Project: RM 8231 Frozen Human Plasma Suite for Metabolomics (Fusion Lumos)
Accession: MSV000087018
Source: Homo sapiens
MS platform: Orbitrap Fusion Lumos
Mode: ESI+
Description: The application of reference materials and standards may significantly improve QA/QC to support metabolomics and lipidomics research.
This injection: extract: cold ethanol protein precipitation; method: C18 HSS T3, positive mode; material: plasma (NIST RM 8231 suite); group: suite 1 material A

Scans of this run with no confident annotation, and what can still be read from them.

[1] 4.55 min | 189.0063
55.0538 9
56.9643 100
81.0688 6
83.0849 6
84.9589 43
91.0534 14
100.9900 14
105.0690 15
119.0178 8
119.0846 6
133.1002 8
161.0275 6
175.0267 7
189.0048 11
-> Probably not a sample metabolite as such: calcium adduct ion, CaC5H9O5+. This scan alone may not settle the call. Estimated probability 0.95.

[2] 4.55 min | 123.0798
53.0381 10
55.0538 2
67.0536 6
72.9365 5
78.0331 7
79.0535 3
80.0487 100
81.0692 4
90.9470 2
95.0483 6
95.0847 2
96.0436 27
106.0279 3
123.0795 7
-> Best ion formula, uncertain: C8H11O+. This ion alone may not settle the call. Much of the strong signal is not assigned to this ion.

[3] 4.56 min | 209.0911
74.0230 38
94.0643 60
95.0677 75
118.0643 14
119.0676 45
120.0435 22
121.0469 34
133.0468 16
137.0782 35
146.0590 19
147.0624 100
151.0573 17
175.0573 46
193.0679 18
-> The ion is C10H13N2O3+. Much of the strong signal is not assigned to this ion.

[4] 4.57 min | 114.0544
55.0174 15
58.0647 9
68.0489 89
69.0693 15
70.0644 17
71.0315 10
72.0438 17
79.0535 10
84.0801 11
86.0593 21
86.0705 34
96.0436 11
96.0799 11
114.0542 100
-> C5H8NO2+; most likely C5H7NO2 as [M+H]+. No structure assigned. Estimated probability 0.87.
Assigned peaks: 114.0542: precursor; 96.0436: C5H6NO+ (H2O lost); 86.0593: C4H8NO+ (CO lost); 72.0438: C3H6NO+ (C2H2O lost); 70.0644: C4H8N+ (CO2 lost); 68.0489: C4H6N+ (CH2O2 lost); 58.0647: C3H8N+ (C2O2 lost); 55.0174: C3H3O+ (C2H5NO lost)

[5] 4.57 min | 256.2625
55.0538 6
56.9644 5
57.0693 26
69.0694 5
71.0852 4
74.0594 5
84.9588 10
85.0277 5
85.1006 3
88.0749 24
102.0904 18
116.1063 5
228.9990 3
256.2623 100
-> Likely Palmitamide, CCCCCCCCCCCCCCCC(N)=O or a close isomer (C16H33NO, [M+H]+). Class: Fatty Acyls. Estimated probability 0.77.
Structure candidates for C16H33NO [M+H]+, most likely first: Palmitamide, CCCCCCCCCCCCCCCC(N)=O: 45%; none of these: 55%
Assigned peaks: 256.2623: precursor; 116.1063: C6H14NO+ (C10H20 lost); 102.0904: C5H12NO+ (C11H22 lost); 88.0749: C4H10NO+ (C12H24 lost); 85.1006: C6H13+ (C10H21NO lost); 74.0594: C3H8NO+ (C13H26 lost); 71.0852: C5H11+ (C11H23NO lost); 69.0694: C5H9+ (C11H25NO lost); 57.0693: C4H9+ (C12H25NO lost); 55.0538: C4H7+

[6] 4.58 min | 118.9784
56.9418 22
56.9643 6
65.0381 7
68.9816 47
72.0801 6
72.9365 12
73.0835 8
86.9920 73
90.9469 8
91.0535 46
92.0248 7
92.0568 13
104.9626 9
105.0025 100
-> Probably not a sample metabolite as such: iron adduct ion, FeC2H7O2+. This scan alone may not settle the call. Estimated probability 0.95.

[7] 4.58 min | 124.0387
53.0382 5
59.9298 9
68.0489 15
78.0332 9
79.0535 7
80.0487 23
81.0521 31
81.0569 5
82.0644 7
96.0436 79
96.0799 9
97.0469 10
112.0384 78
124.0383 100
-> C6H6NO2+; most likely C6H5NO2 as [M+H]+. No structure assigned. Estimated probability 0.80.
Assigned peaks: 124.0383: precursor; 96.0436: C5H6NO+ (CO lost); 80.0487: C5H6N+ (CO2 lost); 78.0332: C5H4N+ (CH2O2 lost); 68.0489: C4H6N+ (C2O2 lost); 53.0382: C4H5+ (C2HNO2 lost)

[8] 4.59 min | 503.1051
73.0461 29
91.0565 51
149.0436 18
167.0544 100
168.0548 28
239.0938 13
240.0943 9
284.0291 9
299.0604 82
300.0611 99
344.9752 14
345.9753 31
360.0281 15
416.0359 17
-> Likely siloxane background ion. Estimated probability 0.95.

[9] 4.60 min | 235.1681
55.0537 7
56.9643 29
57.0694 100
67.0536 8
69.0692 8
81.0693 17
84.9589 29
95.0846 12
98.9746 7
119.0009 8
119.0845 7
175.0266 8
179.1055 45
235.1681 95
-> Tentatively 3,5-Ditert-butyl-4-hydroxybenzaldehyde, CC(C)(C)c1cc(C=O)cc(C(C)(C)C)c1O or a related isomer (C15H22O2, [M+H]+). Estimated probability 0.53.
Structure candidates for C15H22O2 [M+H]+, most likely first: 3,5-Ditert-butyl-4-hydroxybenzaldehyde, CC(C)(C)c1cc(C=O)cc(C(C)(C)C)c1O: 36%; 3,5-Di-tert-butylsalicylaldehyde, CC(C)(C)c1cc(C=O)c(O)c(C(C)(C)C)c1: 12%; none of these: 52%
Assigned peaks: 235.1681: precursor; 179.1055: C11H15O2+ (C4H8 lost); 119.0845: C9H11+ (C6H12O2 lost); 95.0846: C7H11+ (C8H12O2 lost); 81.0693: C6H9+ (C9H14O2 lost); 69.0692: C5H9+ (C10H14O2 lost); 67.0536: C5H7+ (C10H16O2 lost); 57.0694: C4H9+ (C11H14O2 lost); 55.0537: C4H7+ (C11H16O2 lost)

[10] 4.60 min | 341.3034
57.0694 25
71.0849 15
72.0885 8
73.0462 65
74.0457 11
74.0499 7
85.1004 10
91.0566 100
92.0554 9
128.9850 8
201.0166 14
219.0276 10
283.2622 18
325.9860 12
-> The ion is C21H41O3+. This scan alone may not settle the call. Much of the strong signal is not assigned to this ion.

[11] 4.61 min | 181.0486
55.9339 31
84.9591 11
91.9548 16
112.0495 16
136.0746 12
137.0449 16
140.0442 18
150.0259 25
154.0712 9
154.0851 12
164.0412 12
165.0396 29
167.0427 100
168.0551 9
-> Best ion formula, uncertain: C9H9O4+. Much of the strong signal is not assigned to this ion.

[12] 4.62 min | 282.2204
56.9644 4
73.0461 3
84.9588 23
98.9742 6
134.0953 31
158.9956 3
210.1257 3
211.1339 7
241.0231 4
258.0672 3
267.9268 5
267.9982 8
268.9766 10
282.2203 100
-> The ion is C20H28N+.

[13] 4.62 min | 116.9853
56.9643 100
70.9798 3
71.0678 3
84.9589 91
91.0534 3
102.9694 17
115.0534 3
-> Likely inorganic or metal-containing ion. Estimated probability 0.80.

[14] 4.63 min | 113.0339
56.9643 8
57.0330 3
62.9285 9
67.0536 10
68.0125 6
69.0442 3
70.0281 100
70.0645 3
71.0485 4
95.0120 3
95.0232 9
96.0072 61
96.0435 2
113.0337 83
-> [M+H]+ of C4H4N2O2; best candidate, uncertain: Uracil, O=c1cc[nH]c(=O)[nH]1. Class: Diazines. Estimated probability 0.61.
Structure candidates for C4H4N2O2 [M+H]+, most likely first: Uracil, O=c1cc[nH]c(=O)[nH]1: 61%; none of these: 39%
Assigned peaks: 113.0337: precursor; 96.0072: C4H2NO2+ (NH3 lost); 95.0232: C4H3N2O+ (H2O lost); 70.0281: C3H4NO+ (HNCO lost); 68.0125: C3H2NO+ (CH3NO lost)

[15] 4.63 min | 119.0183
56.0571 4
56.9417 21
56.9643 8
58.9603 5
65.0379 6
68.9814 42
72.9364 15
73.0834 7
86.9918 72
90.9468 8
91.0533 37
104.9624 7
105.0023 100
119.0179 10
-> Probably not a sample metabolite as such: magnesium adduct ion, MgC2H7O4+. Estimated probability 0.87.

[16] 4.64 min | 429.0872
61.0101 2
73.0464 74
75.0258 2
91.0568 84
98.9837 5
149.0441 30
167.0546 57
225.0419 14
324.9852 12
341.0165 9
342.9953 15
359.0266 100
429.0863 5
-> Likely siloxane background ion. Estimated probability 0.95.

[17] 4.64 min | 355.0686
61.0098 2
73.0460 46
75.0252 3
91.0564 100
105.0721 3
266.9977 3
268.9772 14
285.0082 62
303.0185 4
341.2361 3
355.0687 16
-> Likely siloxane background ion. Estimated probability 0.95.

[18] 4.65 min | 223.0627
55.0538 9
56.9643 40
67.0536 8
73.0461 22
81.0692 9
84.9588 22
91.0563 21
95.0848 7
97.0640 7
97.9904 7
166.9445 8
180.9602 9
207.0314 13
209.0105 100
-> Low-mass fragments fit 97.0640 C6H9O+, 95.0848 C7H11+, 81.0692 C6H9+, 67.0536 C5H7+, 55.0538 C4H7+. No confident formula. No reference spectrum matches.

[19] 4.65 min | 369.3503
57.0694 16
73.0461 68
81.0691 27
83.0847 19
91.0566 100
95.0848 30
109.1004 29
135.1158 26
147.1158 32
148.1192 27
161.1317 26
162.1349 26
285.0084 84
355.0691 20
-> The ion is C27H45+. This scan alone may not settle the call. Much of the strong signal is not assigned to this ion.

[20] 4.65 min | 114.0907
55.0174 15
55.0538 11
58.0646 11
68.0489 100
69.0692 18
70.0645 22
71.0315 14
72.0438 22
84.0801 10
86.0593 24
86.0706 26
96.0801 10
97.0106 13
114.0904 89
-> C6H12NO+; most likely C6H11NO as [M+H]+. No structure assigned. Estimated probability 0.72.
Structure candidates for C6H11NO [M+H]+, most likely first: Caprolactam, OC1=NCCCCC1: 33%; 2-imino-4-methylpentanal, CC(C)CC(=N)C=O: 5%; 2-iminohexanal, CCCCC(=N)C=O: 5%; none of these: 57%
Assigned peaks: 114.0904: precursor; 96.0801: C6H10N+ (H2O lost); 86.0593: C4H8NO+ (C2H4 lost); 84.0801: C5H10N+ (CH2O lost); 72.0438: C3H6NO+ (C3H6 lost); 70.0645: C4H8N+ (C2H4O lost); 69.0692: C5H9+ (CH3NO lost); 68.0489: C4H6N+ (C2H6O lost); 58.0646: C3H8N+ (C3H4O lost); 55.0538: C4H7+ (C2H5NO lost); 55.0174: C3H3O+ (C3H9N lost)

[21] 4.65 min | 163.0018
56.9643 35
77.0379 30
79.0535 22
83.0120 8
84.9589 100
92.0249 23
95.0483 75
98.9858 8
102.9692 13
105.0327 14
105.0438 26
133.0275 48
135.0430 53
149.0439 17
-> Probably not a sample metabolite as such: calcium adduct ion, CaC2H7N2O4+. Estimated probability 0.62.

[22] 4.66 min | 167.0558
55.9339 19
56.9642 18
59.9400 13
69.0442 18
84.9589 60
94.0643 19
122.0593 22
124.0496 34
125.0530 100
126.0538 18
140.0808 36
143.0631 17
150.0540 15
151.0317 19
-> C6H7N4O2+; most likely C6H6N4O2 as [M+H]+. No structure assigned. Much of the strong signal is not assigned to this ion.

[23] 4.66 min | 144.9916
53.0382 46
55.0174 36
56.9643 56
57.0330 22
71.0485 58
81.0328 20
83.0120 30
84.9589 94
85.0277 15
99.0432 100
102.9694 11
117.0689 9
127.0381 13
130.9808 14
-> Low-mass fragments fit 83.0120 C4H3O2+. No confident formula. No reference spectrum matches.

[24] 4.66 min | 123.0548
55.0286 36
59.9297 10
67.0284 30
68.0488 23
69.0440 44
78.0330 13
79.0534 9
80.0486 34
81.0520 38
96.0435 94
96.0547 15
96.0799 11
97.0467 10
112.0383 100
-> C6H7N2O+; most likely C6H6N2O as [M+H]+. No structure assigned. Estimated probability 0.75.
Structure candidates for C6H6N2O [M+H]+, most likely first: Nicotinamide, NC(=O)c1cccnc1: 26%; none of these: 74%
Assigned peaks: 96.0435: C5H6NO+ (HCN lost); 80.0486: C5H6N+ (HNCO lost); 78.0330: C5H4N+ (CH3NO lost); 69.0440: C3H5N2+ (C3H2O lost); 68.0488: C4H6N+ (C2HNO lost); 67.0284: C3H3N2+ (C3H4O lost); 55.0286: C2H3N2+ (C4H4O lost)

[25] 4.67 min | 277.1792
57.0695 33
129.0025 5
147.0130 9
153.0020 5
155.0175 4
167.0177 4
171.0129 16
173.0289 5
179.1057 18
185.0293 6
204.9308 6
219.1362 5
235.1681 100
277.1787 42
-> The ion is C17H25O3+. This scan alone may not settle the call. Estimated probability 0.97.
Structure candidates for C17H24O3 [M+H]+, most likely first: (2,6-ditert-butyl-4-formylphenyl) acetate, CC(=O)Oc1c(C(C)(C)C)cc(C=O)cc1C(C)(C)C: 12%; none of these: 88%
Assigned peaks: 277.1787: precursor; 235.1681: C15H23O2+ (C2H2O lost); 219.1362: C14H19O2+ (C3H6O lost); 179.1057: C11H15O2+ (C6H10O lost); 57.0695: C4H9+

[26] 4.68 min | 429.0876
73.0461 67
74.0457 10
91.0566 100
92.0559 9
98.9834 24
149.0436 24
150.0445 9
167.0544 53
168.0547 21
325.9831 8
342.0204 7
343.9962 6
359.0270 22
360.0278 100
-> Likely siloxane background ion. This scan alone may not settle the call. Estimated probability 0.93.

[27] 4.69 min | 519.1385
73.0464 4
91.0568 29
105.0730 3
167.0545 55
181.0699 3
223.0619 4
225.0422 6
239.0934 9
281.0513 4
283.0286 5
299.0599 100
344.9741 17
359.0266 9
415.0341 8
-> Likely siloxane background ion. Estimated probability 0.95.

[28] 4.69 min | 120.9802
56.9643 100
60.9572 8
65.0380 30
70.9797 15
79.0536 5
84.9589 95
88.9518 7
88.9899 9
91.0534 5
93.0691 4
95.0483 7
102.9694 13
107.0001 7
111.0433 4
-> Probably not a sample metabolite as such: calcium adduct ion, CaCH5O4+. Estimated probability 0.56.

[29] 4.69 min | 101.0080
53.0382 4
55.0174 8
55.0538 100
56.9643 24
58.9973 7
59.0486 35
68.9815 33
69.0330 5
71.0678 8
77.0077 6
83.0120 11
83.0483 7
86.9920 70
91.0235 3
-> Probably not a sample metabolite as such: magnesium adduct ion, MgC2H5O3+. This scan alone may not settle the call. Estimated probability 0.95.
